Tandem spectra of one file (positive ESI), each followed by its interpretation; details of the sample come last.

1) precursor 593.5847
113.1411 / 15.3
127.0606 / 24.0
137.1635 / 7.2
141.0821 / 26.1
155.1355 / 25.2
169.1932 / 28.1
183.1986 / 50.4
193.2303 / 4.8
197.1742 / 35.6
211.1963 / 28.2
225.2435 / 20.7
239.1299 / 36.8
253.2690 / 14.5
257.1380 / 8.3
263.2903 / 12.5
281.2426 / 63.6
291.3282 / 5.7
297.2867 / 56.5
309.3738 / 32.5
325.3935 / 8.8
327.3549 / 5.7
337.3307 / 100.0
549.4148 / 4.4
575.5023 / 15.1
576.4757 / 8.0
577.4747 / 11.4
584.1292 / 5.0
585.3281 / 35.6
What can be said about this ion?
Ion formula probably C39H77O3+. A better scan would help confirm this. Much of the strong signal is not assigned to this ion. tR 74.9 min.

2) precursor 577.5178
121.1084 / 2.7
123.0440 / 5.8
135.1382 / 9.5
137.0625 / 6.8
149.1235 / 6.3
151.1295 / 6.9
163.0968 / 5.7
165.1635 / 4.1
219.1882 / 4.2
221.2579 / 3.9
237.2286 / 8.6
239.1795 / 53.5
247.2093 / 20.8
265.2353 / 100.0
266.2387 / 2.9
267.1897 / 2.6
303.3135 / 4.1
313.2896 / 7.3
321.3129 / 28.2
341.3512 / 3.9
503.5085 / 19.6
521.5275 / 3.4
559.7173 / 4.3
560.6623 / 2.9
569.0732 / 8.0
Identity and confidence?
Ion formula C37H69O4+; adduct and structure open. A better scan would help confirm this. tR 75.4 min.

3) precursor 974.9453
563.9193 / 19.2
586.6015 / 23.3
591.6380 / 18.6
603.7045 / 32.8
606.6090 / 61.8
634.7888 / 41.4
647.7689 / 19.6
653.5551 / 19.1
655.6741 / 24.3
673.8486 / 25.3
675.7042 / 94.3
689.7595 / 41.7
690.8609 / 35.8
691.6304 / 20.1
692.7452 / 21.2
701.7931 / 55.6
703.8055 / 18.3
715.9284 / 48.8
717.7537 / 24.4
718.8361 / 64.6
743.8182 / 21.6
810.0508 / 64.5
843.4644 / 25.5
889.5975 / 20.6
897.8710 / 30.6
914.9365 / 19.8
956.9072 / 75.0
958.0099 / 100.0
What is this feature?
Ion formula probably C63H124NO5+. tR 75.2 min.

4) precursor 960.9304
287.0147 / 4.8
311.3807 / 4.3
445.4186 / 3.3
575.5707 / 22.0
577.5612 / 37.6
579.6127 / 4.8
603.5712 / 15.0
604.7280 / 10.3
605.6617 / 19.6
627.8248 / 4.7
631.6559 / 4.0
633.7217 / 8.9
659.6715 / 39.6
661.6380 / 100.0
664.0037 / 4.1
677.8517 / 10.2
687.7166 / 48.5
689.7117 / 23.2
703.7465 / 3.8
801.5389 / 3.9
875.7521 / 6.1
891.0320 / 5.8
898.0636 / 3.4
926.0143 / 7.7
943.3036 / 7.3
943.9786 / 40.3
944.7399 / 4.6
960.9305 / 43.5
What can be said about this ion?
Ion formula probably C62H122NO5+. tR 75.0 min.

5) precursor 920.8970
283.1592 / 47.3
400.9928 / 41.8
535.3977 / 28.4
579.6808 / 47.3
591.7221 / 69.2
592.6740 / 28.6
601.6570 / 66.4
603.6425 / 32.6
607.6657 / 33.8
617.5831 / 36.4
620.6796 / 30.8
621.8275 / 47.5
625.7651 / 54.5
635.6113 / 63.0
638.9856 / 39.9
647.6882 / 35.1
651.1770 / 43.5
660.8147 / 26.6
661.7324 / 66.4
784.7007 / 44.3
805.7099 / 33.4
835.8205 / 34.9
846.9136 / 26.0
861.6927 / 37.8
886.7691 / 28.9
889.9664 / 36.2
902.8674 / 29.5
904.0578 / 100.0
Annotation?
Ion formula probably C59H118NO5+. A better scan would help confirm this. tR 74.5 min.

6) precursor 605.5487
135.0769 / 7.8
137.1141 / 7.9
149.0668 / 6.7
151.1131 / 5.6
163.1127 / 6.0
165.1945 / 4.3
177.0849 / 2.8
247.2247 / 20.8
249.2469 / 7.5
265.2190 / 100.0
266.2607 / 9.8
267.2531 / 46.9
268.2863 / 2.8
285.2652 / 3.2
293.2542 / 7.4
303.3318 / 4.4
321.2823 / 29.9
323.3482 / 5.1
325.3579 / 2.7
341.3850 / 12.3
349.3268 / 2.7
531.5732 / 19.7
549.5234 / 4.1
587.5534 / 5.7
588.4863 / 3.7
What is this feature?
Ion formula C39H73O4+; adduct and structure open. A better scan would help confirm this. tR 75.4 min.

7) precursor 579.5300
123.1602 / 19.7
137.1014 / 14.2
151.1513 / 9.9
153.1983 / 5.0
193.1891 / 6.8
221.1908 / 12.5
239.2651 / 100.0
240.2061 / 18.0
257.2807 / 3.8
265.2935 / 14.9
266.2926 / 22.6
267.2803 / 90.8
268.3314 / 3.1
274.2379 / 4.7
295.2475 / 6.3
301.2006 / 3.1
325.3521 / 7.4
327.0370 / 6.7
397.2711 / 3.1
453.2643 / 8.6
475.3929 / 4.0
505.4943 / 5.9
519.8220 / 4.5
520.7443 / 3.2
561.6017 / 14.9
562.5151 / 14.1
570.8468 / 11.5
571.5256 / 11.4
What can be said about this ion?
Ion formula C37H71O4+; adduct and structure open. A better scan would help confirm this. tR 75.5 min.

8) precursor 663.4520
95.0854 / 9.2 <C7H11+>
97.1011 / 5.0 <C7H13+>
109.1010 / 6.1 <C8H13+>
111.1165 / 2.0
123.1168 / 3.7
439.2026 / 15.9 <C26H32O4P+>
495.2643 / 100.0 <C30H40O4P+>
551.3274 / 49.8 <C34H48O4P+>
607.3901 / 13.6 <C38H56O4P+ loss of C4H8>
663.4536 / 2.0 <C42H64O4P+ precursor>
Identity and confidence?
Likely Tris(2,4-di-tert-butylphenyl)phosphate, CC(C)(C)c1ccc(OP(=O)(Oc2ccc(C(C)(C)C)cc2C(C)(C)C)Oc2ccc(C(C)(C)C)cc2C(C)(C)C)c(C(C)(C)C)c1 or a close isomer (C42H63O4P, [M+H]+). tR 74.5 min.
Ranked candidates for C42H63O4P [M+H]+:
- 43% Tris(2,4-di-tert-butylphenyl)phosphate, CC(C)(C)c1ccc(OP(=O)(Oc2ccc(C(C)(C)C)cc2C(C)(C)C)Oc2ccc(C(C)(C)C)cc2C(C)(C)C)c(C(C)(C)C)c1
- 4% tris(3,5-ditert-butylphenyl) phosphate, CC(C)(C)c1cc(OP(=O)(Oc2cc(C(C)(C)C)cc(C(C)(C)C)c2)Oc2cc(C(C)(C)C)cc(C(C)(C)C)c2)cc(C(C)(C)C)c1
- 53% not listed

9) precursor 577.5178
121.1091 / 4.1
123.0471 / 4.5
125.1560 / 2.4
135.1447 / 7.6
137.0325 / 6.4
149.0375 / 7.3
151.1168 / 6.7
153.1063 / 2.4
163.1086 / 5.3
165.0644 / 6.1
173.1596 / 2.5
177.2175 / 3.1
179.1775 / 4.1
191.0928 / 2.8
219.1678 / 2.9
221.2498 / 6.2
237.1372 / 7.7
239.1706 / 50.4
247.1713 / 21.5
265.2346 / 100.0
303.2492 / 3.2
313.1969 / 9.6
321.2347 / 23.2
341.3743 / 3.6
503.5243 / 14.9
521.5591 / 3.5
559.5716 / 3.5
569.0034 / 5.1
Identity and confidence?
Ion formula C37H69O4+; adduct and structure open. A better scan would help confirm this. tR 74.4 min.

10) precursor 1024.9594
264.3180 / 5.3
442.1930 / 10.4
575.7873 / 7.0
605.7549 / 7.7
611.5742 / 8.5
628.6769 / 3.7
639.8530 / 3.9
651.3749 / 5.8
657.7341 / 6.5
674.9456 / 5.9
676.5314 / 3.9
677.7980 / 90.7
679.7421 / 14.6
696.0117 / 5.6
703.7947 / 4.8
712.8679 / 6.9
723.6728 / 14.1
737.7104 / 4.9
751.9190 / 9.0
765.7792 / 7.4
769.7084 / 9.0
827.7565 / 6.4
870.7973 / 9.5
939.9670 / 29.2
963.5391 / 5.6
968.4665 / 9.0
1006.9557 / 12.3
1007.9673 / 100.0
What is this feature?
Likely formula C67H125NO5 ([M+H]+, ion C67H126NO5+). tR 75.5 min.

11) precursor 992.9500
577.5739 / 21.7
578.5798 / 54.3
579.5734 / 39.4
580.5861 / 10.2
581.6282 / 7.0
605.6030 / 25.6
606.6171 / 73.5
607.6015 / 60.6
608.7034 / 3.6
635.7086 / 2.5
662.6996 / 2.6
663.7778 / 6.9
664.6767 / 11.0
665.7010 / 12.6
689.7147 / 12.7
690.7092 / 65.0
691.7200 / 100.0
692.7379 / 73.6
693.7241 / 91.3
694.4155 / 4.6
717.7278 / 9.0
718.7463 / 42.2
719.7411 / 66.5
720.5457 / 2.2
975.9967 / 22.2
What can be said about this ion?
Ion formula probably C63H124NO6+. What was isolated is the M+2 isotope of that ion. tR 75.0 min.

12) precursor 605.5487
135.0575 / 9.4
137.0811 / 5.9 <C5H13O4+>
149.0384 / 9.5
151.1094 / 6.3
152.9901 / 4.0
163.1118 / 4.2 <C11H15O+>
165.1218 / 6.7
177.2196 / 2.7
179.2187 / 2.8
247.2263 / 22.6 <C14H31O3+>
248.2992 / 4.8
249.2511 / 6.6
265.2151 / 100.0 <C17H29O2+>
266.2000 / 15.6
267.3019 / 45.7
293.3377 / 6.9
303.3079 / 4.3
321.2588 / 26.3 <C24H33+>
323.3215 / 4.2
339.4112 / 3.0
341.3827 / 17.4
349.3699 / 4.2
530.8339 / 3.5
531.5870 / 23.8
532.6419 / 3.9
549.5752 / 10.5
587.5595 / 7.7
588.5374 / 3.9
Annotation?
Ion formula probably C39H73O4+. tR 74.4 min.

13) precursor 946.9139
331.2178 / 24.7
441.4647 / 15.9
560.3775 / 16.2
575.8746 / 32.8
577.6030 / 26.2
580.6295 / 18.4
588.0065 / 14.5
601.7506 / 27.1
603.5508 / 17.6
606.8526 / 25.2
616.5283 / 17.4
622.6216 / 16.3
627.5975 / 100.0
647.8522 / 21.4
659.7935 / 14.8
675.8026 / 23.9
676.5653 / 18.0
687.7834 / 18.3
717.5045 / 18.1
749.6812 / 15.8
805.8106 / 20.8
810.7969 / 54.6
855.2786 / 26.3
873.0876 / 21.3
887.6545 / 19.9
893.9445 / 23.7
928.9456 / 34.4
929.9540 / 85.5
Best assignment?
Ion formula probably C61H120NO5+. A better scan would help confirm this. tR 75.1 min.

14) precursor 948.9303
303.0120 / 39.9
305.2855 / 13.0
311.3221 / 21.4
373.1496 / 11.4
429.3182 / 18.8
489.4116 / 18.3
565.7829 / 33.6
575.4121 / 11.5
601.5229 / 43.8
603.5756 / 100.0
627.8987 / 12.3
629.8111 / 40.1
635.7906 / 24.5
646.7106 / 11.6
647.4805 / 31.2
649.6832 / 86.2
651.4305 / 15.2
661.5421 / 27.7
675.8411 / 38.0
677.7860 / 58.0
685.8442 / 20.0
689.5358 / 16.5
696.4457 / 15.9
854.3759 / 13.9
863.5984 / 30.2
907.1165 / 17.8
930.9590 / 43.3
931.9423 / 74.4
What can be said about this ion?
Ion formula probably C61H122NO5+. tR 75.6 min.

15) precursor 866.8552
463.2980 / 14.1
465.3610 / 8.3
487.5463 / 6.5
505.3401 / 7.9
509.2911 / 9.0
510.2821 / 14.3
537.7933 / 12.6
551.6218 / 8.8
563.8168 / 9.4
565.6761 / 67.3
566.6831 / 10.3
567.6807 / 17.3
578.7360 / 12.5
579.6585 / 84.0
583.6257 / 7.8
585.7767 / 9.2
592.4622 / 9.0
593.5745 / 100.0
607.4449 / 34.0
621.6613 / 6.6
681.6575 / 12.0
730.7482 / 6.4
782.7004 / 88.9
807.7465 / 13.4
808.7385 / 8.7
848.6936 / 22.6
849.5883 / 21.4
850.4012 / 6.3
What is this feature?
Ion formula probably C55H112NO5+. A better scan would help confirm this. tR 74.7 min.

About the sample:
Sample origin: Homo sapiens
Mass spectrometer: LTQ Orbitrap Velos
Preparation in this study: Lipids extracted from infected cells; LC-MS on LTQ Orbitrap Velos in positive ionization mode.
Dose: MOI 5
Material: cells
Strain: 2B4
Method: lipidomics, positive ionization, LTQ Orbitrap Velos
Treatment: icSARS-CoV delta ORF6 mutant infection
Time: 12 h post-infection
Study: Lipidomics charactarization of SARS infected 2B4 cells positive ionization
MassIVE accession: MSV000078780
